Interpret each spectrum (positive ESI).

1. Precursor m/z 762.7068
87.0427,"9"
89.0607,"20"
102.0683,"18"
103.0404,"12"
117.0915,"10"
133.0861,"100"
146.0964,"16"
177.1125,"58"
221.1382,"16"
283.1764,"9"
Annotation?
Fragments with one fitting formula: 146.0964 C10H12N+, 117.0915 C6H13O2+, 89.0607 C4H9O2+. Possible markers: 89.0607 (polyethylene glycol unit). Eluted at 4.9 min.

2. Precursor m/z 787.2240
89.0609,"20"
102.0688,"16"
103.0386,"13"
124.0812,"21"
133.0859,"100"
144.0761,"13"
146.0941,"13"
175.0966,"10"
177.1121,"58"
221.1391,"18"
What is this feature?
Fragments with one fitting formula: 144.0761 C5H10N3O2+, 103.0386 C4H7O3+. Eluted at 4.9 min.

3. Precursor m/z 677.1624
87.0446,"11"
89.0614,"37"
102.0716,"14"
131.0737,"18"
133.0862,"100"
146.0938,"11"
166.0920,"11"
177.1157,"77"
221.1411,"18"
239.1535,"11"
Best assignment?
Fragments with one fitting formula: 133.0862 C6H13O3+, 87.0446 C4H7O2+. Possible markers: 133.0862 (polyethylene glycol unit). Eluted at 4.8 min.

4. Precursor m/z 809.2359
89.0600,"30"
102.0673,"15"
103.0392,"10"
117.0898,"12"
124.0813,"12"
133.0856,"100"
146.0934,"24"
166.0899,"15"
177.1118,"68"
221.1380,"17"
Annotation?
Fragments with one fitting formula: 103.0392 C4H7O3+, 89.0600 C4H9O2+. Possible markers: 89.0600 (polyethylene glycol unit). Eluted at 5.0 min.

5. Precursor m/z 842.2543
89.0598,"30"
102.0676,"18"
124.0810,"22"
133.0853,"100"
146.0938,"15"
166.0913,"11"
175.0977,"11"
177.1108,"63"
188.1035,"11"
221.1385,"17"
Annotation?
Fragments with one fitting formula: 89.0598 C4H9O2+. Possible markers: 89.0598 (polyethylene glycol unit). Eluted at 5.0 min.

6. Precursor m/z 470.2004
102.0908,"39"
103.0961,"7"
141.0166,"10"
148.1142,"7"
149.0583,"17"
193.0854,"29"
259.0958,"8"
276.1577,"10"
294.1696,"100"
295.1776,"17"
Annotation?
Ion formula probably C22H32NO10+. Confidence 0.66. Eluted at 3.0 min.
Fragment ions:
- 295.1776 C16H25NO4+•
- 294.1696 C16H24NO4+
- 276.1577 C16H22NO3+
- 259.0958 C15H15O4+
- 193.0854 C11H13O3+
- 102.0908 C5H12NO+

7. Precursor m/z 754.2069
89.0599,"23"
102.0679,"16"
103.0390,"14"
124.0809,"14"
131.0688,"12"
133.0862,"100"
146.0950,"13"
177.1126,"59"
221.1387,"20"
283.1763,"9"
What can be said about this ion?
Fragments with one fitting formula: 133.0862 C6H13O3+, 103.0390 C4H7O3+, 89.0599 C4H9O2+. Possible markers: 133.0862 (polyethylene glycol unit), 89.0599 (polyethylene glycol unit). Eluted at 4.9 min.

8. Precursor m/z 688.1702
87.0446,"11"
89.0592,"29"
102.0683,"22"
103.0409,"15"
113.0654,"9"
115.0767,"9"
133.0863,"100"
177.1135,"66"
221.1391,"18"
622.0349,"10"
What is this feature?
Fragments with one fitting formula: 133.0863 C6H13O3+, 89.0592 C4H9O2+, 87.0446 C4H7O2+. Possible markers: 133.0863 (polyethylene glycol unit), 89.0592 (polyethylene glycol unit). Eluted at 4.9 min.

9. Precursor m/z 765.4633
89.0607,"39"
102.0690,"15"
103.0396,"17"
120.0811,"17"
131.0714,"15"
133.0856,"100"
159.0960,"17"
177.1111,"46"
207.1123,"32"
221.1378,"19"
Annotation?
Fragments with one fitting formula: 120.0811 C8H10N+, 103.0396 C4H7O3+, 89.0607 C4H9O2+. Possible markers: 120.0811 (phenylalanine immonium), 89.0607 (polyethylene glycol unit). Eluted at 4.9 min.

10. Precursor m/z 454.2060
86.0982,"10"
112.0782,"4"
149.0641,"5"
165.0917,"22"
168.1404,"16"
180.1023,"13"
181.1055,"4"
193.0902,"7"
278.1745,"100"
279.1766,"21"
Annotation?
Likely formula C22H31NO9 ([M+H]+, ion C22H32NO9+). Class: Organooxygen compounds. This scan alone may not settle the call. Confidence 0.91. Eluted at 3.9 min.
Fragment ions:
- 278.1745 C16H24NO3+
- 180.1023 C10H14NO2+
- 165.0917 C10H13O2+
Chance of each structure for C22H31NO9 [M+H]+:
- 11% O=C(O)C1OC(Oc2cc(CCCCC(=O)N3CCCCC3)ccc2O)C(O)C(O)C1O (in silico)
- 9% O=C(O)C1OC(Oc2ccc(CCCCC(=O)N3CCCCC3)cc2O)C(O)C(O)C1O (in silico)
- 80% not listed

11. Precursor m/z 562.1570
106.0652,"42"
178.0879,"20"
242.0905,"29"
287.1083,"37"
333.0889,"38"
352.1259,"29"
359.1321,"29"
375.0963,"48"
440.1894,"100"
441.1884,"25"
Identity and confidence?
Fragments with one fitting formula: 106.0652 C7H8N+. Eluted at 3.4 min.

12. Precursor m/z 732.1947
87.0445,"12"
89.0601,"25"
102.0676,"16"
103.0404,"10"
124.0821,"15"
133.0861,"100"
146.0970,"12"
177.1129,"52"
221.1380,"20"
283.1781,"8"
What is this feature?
Fragments with one fitting formula: 146.0970 C10H12N+, 89.0601 C4H9O2+, 87.0445 C4H7O2+. Possible markers: 89.0601 (polyethylene glycol unit). Eluted at 4.9 min.

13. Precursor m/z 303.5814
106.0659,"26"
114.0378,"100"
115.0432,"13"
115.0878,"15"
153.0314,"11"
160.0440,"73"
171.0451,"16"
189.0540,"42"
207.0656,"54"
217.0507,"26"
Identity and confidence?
Unknown. Eluted at 3.4 min.

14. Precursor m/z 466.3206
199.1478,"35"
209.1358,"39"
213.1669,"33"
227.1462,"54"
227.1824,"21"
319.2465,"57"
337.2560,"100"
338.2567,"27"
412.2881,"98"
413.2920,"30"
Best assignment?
Precursor loses 3 H2O to 412.2881. Eluted at 4.8 min.

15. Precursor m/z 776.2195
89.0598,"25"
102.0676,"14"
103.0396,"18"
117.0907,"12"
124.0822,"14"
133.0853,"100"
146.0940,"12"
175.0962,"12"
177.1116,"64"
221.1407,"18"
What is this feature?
Fragments with one fitting formula: 103.0396 C4H7O3+, 89.0598 C4H9O2+. Possible markers: 89.0598 (polyethylene glycol unit). Eluted at 4.9 min.

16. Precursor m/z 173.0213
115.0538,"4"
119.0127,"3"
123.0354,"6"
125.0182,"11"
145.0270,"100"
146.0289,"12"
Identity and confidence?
Precursor loses CO to 145.0270, CH4S to 125.0182. Tentative formulas, best first: C3H10O6P+ (score 0.47, explains 41%). Eluted at 3.7 min.

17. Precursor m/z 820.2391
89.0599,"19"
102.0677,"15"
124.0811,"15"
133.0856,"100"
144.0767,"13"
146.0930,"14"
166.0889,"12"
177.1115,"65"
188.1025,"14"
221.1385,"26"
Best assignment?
Fragments with one fitting formula: 89.0599 C4H9O2+. Possible markers: 89.0599 (polyethylene glycol unit). Eluted at 5.0 min.

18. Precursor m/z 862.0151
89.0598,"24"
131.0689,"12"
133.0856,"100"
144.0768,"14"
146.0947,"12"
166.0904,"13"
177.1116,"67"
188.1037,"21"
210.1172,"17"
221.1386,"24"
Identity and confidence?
Fragments with one fitting formula: 89.0598 C4H9O2+. Possible markers: 89.0598 (polyethylene glycol unit). Eluted at 5.0 min.

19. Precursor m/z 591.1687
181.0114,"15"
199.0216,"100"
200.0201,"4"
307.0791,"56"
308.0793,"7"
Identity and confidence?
Ion formula probably C26H32NaO14+. Class: Organooxygen compounds. Confidence 0.90. Eluted at 2.6 min.
Fragment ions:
- 307.0791 C13H16NaO7+
- 199.0216 C6H8NaO6+
- 181.0114 C6H6NaO5+

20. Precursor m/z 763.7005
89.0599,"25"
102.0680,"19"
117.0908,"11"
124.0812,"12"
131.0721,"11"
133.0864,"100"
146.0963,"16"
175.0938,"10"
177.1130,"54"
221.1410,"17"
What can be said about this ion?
Fragments with one fitting formula: 146.0963 C10H12N+, 133.0864 C6H13O3+, 89.0599 C4H9O2+. Possible markers: 133.0864 (polyethylene glycol unit), 89.0599 (polyethylene glycol unit). Eluted at 4.9 min.

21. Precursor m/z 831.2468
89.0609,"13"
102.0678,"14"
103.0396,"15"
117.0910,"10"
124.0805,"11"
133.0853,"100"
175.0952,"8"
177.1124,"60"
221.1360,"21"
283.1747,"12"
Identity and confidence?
Fragments with one fitting formula: 103.0396 C4H7O3+. Eluted at 5.0 min.

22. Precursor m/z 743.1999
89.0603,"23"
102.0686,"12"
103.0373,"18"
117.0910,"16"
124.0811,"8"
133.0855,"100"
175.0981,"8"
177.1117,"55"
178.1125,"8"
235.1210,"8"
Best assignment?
Fragments with one fitting formula: 89.0603 C4H9O2+. Possible markers: 89.0603 (polyethylene glycol unit). Eluted at 4.9 min.

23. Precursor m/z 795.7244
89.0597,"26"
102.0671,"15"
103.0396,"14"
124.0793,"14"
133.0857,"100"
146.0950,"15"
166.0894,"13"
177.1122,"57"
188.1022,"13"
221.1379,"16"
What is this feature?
Fragments with one fitting formula: 103.0396 C4H7O3+, 89.0597 C4H9O2+. Possible markers: 89.0597 (polyethylene glycol unit). Eluted at 4.9 min.

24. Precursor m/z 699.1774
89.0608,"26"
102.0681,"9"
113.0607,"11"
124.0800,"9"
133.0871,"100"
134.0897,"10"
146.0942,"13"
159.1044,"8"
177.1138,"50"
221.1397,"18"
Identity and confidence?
Fragments with one fitting formula: 113.0607 C6H9O2+, 89.0608 C4H9O2+. Possible markers: 89.0608 (polyethylene glycol unit). Eluted at 4.9 min.

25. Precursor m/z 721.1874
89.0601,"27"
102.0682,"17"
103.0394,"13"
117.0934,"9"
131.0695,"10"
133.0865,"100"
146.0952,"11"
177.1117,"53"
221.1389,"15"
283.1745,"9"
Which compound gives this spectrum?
Fragments with one fitting formula: 133.0865 C6H13O3+, 103.0394 C4H7O3+, 89.0601 C4H9O2+. Possible markers: 133.0865 (polyethylene glycol unit), 89.0601 (polyethylene glycol unit). Eluted at 4.9 min.

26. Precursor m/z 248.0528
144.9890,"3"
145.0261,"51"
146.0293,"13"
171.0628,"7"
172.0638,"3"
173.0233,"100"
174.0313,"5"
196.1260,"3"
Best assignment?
Tentative formulas, best first: C10H11NNaO5+ (score 0.09, explains 68%). Eluted at 3.7 min.

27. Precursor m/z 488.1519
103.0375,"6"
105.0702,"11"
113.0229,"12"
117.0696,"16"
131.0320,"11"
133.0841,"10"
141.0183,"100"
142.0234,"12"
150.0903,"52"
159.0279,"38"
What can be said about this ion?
Fragments with one fitting formula: 117.0696 C9H9+, 113.0229 C5H5O3+, 105.0702 C8H9+. Eluted at 5.0 min.

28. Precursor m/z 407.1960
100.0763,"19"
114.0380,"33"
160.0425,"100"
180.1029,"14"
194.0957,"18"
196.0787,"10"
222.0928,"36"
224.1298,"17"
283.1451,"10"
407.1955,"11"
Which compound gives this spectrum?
The ion is C24H27N2O4+. Some main peaks are unassigned, so the spectrum may be mixed. Eluted at 4.5 min.

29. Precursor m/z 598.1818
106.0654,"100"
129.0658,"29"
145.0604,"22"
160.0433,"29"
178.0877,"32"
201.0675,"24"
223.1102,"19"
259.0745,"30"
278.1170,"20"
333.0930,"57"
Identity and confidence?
Fragments with one fitting formula: 145.0604 C5H9N2O3+, 129.0658 C5H9N2O2+, 106.0654 C7H8N+. Eluted at 3.2 min.

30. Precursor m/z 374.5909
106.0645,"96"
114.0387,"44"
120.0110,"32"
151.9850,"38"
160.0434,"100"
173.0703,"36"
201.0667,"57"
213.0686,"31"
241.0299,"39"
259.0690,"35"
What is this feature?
Fragments with one fitting formula: 106.0645 C7H8N+. Eluted at 2.7 min.

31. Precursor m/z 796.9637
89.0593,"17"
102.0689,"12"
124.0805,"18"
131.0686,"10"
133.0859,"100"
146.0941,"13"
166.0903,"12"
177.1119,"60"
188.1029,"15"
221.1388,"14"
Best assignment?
Fragments with one fitting formula: 89.0593 C4H9O2+. Possible markers: 89.0593 (polyethylene glycol unit). Eluted at 4.9 min.

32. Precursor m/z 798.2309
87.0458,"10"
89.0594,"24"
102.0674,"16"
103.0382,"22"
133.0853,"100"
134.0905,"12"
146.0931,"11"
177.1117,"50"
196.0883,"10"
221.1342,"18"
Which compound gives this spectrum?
Fragments with one fitting formula: 103.0382 C4H7O3+, 89.0594 C4H9O2+. Possible markers: 89.0594 (polyethylene glycol unit). Eluted at 5.0 min.

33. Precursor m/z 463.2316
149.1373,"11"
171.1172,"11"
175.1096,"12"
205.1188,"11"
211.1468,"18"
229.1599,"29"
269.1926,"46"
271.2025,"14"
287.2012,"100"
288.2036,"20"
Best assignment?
Likely formula C25H34O8 ([M+H]+, ion C25H35O8+). Confidence 0.77. Eluted at 4.3 min.
Fragment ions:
- 287.2012 C19H27O2+
- 229.1599 C16H21O+
- 211.1468 C16H19+
- 171.1172 C13H15+
Chance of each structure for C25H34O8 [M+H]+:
- 34% CC12CCC3C(CC=C4C=C(OC5OC(C(=O)O)C(O)C(O)C5O)CCC43C)C1CCC2=O
- 13% 6-dehydrotestosterone 17-glucosiduronic acid, CC12CCC(=O)C=C1C=CC1C2CCC2(C)C(OC3OC(C(=O)O)C(O)C(O)C3O)CCC12
- 53% not listed

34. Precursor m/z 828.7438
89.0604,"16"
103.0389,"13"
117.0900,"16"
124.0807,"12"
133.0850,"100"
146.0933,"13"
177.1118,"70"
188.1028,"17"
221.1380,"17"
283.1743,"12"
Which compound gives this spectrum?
Fragments with one fitting formula: 103.0389 C4H7O3+, 89.0604 C4H9O2+. Possible markers: 89.0604 (polyethylene glycol unit). Eluted at 5.0 min.

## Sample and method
Species: Homo sapiens
Acquired on: maXis
Material: plasma
Study: S aureus infection biomarkers
Repository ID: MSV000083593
